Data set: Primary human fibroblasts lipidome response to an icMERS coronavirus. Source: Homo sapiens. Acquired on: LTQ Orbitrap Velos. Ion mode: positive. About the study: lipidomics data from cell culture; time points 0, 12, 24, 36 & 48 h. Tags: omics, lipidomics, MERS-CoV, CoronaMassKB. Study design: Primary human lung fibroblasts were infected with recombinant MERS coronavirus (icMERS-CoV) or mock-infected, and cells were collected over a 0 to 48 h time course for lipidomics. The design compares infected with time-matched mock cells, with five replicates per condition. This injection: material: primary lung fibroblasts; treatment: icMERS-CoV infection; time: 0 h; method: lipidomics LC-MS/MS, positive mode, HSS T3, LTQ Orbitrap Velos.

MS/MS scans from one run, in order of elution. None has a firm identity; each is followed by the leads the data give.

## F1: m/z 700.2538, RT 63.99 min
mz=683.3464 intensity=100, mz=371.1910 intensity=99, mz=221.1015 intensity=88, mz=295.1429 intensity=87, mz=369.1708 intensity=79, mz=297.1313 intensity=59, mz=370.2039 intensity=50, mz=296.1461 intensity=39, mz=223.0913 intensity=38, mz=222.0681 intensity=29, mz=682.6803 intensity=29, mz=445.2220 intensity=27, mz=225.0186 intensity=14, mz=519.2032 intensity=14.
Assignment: Likely siloxane background ion. A better scan would help confirm this.

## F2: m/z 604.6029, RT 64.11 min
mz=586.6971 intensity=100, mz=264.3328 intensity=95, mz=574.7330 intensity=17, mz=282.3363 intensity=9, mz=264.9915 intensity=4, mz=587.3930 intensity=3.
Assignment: Ion formula C40H78NO2+; adduct and structure open. A better scan would help confirm this. Much of the strong signal is not assigned to this ion.

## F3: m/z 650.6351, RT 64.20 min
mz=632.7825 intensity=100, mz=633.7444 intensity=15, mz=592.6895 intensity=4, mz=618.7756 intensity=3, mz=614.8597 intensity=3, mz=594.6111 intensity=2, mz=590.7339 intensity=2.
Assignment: Likely inorganic or metal-containing ion.

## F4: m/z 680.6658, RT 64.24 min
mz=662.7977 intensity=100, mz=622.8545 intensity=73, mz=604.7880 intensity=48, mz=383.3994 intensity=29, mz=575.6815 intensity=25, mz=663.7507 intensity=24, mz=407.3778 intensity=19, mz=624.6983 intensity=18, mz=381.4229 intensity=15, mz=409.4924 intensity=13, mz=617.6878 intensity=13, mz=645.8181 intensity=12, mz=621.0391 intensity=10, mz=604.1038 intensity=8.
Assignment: Likely inorganic or metal-containing ion.

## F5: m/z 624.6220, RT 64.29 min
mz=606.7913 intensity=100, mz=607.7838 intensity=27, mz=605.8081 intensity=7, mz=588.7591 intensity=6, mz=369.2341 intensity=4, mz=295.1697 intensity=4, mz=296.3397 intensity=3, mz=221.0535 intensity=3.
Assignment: Likely inorganic or metal-containing ion.

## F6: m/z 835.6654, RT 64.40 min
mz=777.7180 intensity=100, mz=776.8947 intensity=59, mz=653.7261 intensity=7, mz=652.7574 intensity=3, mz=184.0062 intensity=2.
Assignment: Ion formula C47H93N2NaO6P+; adduct and structure open. A better scan would help confirm this. Much of the strong signal is not assigned to this ion.

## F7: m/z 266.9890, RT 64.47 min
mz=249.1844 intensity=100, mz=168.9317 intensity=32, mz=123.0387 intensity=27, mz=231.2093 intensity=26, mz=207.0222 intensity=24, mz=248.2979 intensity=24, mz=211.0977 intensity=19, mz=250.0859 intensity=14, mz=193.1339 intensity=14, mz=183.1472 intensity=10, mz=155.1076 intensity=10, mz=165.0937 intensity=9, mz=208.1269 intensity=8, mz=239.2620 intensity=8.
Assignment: Likely inorganic or metal-containing ion. A better scan would help confirm this.

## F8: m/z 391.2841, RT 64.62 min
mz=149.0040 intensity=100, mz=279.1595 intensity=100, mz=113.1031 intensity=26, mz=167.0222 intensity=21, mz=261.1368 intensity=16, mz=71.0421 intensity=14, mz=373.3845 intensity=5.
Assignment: Best ion formula, uncertain: C24H39O4+. A better scan would help confirm this. Much of the strong signal is not assigned to this ion.
